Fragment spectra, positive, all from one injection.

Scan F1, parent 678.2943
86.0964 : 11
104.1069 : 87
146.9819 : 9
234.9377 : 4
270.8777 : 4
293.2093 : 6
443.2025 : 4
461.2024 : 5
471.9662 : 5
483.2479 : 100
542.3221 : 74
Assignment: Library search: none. No confident formula. By mass alone: 104.1069 C5H14NO+, 86.0964 C5H12N+. tR 18.0 min.

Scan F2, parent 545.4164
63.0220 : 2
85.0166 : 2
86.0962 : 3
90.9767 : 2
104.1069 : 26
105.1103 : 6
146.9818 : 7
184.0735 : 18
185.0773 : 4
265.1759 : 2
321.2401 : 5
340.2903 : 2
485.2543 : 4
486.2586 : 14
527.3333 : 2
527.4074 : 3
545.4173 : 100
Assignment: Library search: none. No confident formula. Precursor loses H2O to 527.4074. By mass alone: 104.1069 C5H14NO+, 86.0962 C5H12N+. tR 18.0 min.

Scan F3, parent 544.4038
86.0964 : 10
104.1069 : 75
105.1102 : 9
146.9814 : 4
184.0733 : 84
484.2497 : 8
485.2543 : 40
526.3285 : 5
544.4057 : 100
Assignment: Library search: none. No confident formula. By mass alone: 104.1069 C5H14NO+, 86.0964 C5H12N+. tR 17.8 min.

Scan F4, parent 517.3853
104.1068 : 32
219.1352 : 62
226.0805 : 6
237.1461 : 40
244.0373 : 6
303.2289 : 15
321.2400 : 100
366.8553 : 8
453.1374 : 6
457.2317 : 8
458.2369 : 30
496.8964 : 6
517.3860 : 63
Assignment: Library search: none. No confident formula. By mass alone: 104.1068 C5H14NO+. tR 17.4 min.

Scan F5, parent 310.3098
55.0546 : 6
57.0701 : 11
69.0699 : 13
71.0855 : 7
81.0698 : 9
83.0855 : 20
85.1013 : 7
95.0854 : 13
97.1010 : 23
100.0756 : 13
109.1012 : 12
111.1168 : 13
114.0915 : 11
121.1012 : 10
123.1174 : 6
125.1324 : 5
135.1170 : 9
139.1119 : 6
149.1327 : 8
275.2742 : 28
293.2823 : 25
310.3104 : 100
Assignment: The ion is C20H40NO+. tR 17.3 min.
Peak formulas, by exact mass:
55.0546: C4H7+
57.0701: C4H9+
69.0699: C5H9+
71.0855: C5H11+
81.0698: C6H9+
83.0855: C6H11+
85.1013: C6H13+
95.0854: C7H11+
97.1010: C7H13+
100.0756: C5H10NO+
109.1012: C8H13+
111.1168: C8H15+
114.0915: C6H12NO+
121.1012: C9H13+
123.1174: C9H15+
125.1324: C9H17+
135.1170: C10H15+
139.1119: C9H15O+
149.1327: C11H17+
310.3104: C20H40NO+ (precursor)

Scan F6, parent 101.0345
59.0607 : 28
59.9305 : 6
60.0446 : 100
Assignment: Tentative composition C3H5N2O2+. Some main peaks are unassigned, so the spectrum may be mixed. tR 17.3 min.

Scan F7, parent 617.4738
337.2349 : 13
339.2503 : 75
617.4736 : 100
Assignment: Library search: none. Ranked ion formulas (unconfirmed): C36H66NaO6+ 0.18. tR 17.4 min.

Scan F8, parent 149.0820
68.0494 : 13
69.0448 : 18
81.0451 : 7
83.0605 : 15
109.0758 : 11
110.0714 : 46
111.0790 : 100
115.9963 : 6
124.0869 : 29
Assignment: Tentative composition C7H9N4+. tR 16.7 min.

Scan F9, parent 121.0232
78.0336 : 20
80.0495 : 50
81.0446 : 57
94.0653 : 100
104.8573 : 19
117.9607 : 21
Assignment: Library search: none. No confident formula. tR 17.1 min.

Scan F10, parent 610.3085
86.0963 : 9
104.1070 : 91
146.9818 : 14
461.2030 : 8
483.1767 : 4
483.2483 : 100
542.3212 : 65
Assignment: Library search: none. No confident formula. By mass alone: 104.1070 C5H14NO+, 86.0963 C5H12N+. tR 17.7 min.

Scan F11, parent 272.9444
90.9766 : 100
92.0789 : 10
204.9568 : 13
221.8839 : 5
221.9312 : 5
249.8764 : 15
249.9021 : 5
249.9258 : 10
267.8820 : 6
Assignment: Reads as inorganic or metal-containing ion. tR 18.0 min.

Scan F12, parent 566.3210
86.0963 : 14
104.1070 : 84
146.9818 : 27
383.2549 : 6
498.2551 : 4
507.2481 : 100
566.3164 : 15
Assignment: Likely the lipid LPC 20:4 (C28H50NO7P, [M+Na]+). tR 18.0 min.
Peak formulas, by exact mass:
86.0963: C5H12N+
104.1070: C5H14NO+
146.9818: C2H5NaO4P+
507.2481: C25H41NaO7P+ (loss of C3H9N)
566.3164: C28H50NNaO7P+ (precursor)

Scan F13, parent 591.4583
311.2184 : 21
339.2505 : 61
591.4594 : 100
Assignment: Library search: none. No confident formula. tR 17.4 min.

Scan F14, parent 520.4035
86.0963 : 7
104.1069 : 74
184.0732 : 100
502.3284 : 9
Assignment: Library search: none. No confident formula. By mass alone: 104.1069 C5H14NO+, 86.0963 C5H12N+. tR 17.8 min.

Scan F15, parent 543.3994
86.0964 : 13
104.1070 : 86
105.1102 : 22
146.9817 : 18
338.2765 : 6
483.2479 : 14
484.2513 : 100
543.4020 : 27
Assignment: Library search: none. No confident formula. By mass alone: 104.1070 C5H14NO+, 86.0964 C5H12N+. tR 17.9 min.

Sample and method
Organism: Homo sapiens
Material: plasma (reference material SRM 1950)
Method: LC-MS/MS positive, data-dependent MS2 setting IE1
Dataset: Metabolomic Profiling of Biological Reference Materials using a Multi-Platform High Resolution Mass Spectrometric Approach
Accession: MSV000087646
